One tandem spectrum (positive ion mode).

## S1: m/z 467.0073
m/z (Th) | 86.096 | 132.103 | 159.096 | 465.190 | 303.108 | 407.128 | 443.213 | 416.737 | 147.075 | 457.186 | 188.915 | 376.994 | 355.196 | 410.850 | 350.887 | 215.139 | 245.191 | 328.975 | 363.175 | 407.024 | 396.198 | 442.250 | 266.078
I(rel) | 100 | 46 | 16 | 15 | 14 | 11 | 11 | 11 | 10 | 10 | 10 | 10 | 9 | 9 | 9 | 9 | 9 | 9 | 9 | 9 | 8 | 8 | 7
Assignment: Fragments with one fitting formula: 147.075 C5H11N2O3+, 86.096 C5H12N+. Possible markers: 86.096 (leucine or isoleucine immonium). No confident formula. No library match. It comes off at 2.5 min.

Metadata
Species: Homo sapiens
Acquired on: maXis
Study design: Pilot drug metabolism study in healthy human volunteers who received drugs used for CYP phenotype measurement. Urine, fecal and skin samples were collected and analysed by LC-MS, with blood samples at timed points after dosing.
Dataset: DrugMetabolism
Tags: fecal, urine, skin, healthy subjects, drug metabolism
